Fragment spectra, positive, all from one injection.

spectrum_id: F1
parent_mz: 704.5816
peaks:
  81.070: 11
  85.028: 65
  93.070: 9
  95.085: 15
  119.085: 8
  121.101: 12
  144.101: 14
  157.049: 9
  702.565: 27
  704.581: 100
Formula candidates: C43H78NO6+ (90% of fragment height). If C43H78NO6+: fragments: 157.049 C7H9O4+, 121.101 C9H13+, 119.085 C9H11+, 95.085 C7H11+, 93.070 C7H9+, 85.028 C4H5O2+, 81.070 C6H9+. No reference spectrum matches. It comes off at 20.9 min.

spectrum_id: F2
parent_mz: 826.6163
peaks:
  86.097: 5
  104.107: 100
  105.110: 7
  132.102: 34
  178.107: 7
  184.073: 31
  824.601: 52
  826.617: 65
Fragments with one fitting formula: 132.102 C6H14NO2+, 104.107 C5H14NO+, 86.097 C5H12N+. Formula: undetermined. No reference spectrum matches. It comes off at 21.0 min.

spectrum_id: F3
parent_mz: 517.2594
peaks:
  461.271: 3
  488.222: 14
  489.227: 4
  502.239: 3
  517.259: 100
Ion formula probably C33H33N4O2+. This scan alone may not settle the call. It comes off at 20.9 min.
Assigned peaks: 517.259 = C33H33N4O2+ precursor; 488.222 = C31H28N4O2+•; 461.271 = C31H33N4+ (C2O2 lost)

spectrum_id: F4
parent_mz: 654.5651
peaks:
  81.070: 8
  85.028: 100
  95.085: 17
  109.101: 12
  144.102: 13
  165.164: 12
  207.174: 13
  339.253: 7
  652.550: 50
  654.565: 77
Formula candidates: C39H76NO6+ (94% of fragment height). If C39H76NO6+: assigned ions: 339.253 C20H35O4+, 207.174 C14H23O+, 165.164 C12H21+, 109.101 C8H13+, 95.085 C7H11+, 85.028 C4H5O2+, 81.070 C6H9+. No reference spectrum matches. It comes off at 20.9 min.

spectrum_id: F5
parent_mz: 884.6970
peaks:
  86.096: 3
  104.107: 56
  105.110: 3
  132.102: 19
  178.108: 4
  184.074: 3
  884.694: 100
Fragments with one fitting formula: 132.102 C6H14NO2+, 104.107 C5H14NO+. Formula: undetermined. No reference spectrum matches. It comes off at 21.2 min.

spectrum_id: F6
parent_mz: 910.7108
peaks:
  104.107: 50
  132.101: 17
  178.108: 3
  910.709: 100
Ion formula probably C56H96NO8+. It comes off at 21.7 min.
Assigned peaks: 910.709 = C56H96NO8+ precursor; 132.101 = C6H14NO2+; 104.107 = C5H14NO+

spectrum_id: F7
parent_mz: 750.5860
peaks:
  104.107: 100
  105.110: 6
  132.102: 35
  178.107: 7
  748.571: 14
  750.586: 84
C44H80NO8+; most likely C44H79NO8 as [M+H]+. No structure assigned. It comes off at 21.0 min.
Assigned peaks: 750.586 = C44H80NO8+ precursor; 178.107 = C7H16NO4+; 132.102 = C6H14NO2+; 104.107 = C5H14NO+

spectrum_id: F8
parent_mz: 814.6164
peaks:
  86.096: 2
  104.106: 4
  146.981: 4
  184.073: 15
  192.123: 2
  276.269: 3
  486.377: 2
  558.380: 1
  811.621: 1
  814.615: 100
Fragments with one fitting formula: 104.106 C5H14NO+, 86.096 C5H12N+. Formula: undetermined. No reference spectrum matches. It comes off at 21.9 min.

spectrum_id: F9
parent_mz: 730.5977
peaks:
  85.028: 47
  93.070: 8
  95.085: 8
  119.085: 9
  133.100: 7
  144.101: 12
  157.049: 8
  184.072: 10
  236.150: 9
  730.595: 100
Formula candidates: C45H80NO6+ (84% of fragment height). If C45H80NO6+: peaks explained: 236.150 C10H22NO5+, 157.049 C7H9O4+, 133.100 C10H13+, 119.085 C9H11+, 95.085 C7H11+, 93.070 C7H9+, 85.028 C4H5O2+. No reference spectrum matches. It comes off at 21.9 min.

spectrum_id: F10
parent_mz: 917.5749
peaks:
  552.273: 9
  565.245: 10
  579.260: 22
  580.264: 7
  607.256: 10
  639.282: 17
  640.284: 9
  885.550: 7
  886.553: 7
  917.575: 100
[M+H]+ of C56H76N4O7; a weak lead is C=Cc1c(C)c2cc3nc(c4c5nc(cc6[nH]c(cc1[nH]2)c(C)c6CC)C(C)=C5C(=O)OC4(OC)C(=O)OC)C(CCC(=O)OCC=C(C)CCCC(C)CCCC(C)CCCC(C)C)C3C or something close to it. It comes off at 21.7 min.
Possible structures for C56H76N4O7 [M+H]+ (probability): C=Cc1c(C)c2cc3nc(c4c5nc(cc6[nH]c(cc1[nH]2)c(C)c6CC)C(C)=C5C(=O)OC4(OC)C(=O)OC)C(CCC(=O)OCC=C(C)CCCC(C)CCCC(C)CCCC(C)C)C3C: 50%; other: 50%
Assigned peaks: 917.575 = C56H77N4O7+ precursor; 885.550 = C55H73N4O6+ (CH4O lost); 639.282 = C36H39N4O7+; 607.256 = C35H35N4O6+; 579.260 = C34H35N4O5+; 565.245 = C33H33N4O5+

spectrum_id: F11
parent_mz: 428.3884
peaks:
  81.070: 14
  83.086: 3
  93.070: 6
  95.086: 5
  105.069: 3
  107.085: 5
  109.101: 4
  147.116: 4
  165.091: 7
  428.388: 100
Fragments with one fitting formula: 147.116 C11H15+, 109.101 C8H13+, 107.085 C8H11+, 95.086 C7H11+, 93.070 C7H9+, 83.086 C6H11+, 81.070 C6H9+. Formula: undetermined. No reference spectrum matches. It comes off at 21.6 min.

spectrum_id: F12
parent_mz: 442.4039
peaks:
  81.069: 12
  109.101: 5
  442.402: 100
Ion formula probably C30H52NO+. It comes off at 21.9 min.
Assigned peaks: 442.402 = C30H52NO+ precursor; 109.101 = C8H13+; 81.069 = C6H9+

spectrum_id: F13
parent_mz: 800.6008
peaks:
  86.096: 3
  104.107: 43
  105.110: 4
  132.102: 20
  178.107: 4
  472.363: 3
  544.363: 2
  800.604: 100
Ion formula probably C48H82NO8+. It comes off at 21.0 min.
Assigned peaks: 800.604 = C48H82NO8+ precursor; 544.363 = C32H50NO6+; 472.363 = C26H50NO6+; 178.107 = C7H16NO4+; 132.102 = C6H14NO2+; 104.107 = C5H14NO+; 86.096 = C5H12N+

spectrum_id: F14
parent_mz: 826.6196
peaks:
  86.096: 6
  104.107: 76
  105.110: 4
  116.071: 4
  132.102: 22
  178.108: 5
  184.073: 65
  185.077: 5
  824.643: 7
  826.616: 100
Fragments with one fitting formula: 132.102 C6H14NO2+, 116.071 C5H10NO2+, 104.107 C5H14NO+, 86.096 C5H12N+. Formula: undetermined. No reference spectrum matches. It comes off at 21.6 min.

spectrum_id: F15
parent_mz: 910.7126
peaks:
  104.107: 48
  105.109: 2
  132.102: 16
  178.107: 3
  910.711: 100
Ion formula probably C56H96NO8+. It comes off at 21.2 min.
Assigned peaks: 910.711 = C56H96NO8+ precursor; 178.107 = C7H16NO4+; 132.102 = C6H14NO2+; 104.107 = C5H14NO+

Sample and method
Source: Orbicella faveolata
Acquired on: impact II
Preparation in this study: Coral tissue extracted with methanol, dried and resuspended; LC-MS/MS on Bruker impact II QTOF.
Material: coral tissue extract
Time: Winter
Dataset: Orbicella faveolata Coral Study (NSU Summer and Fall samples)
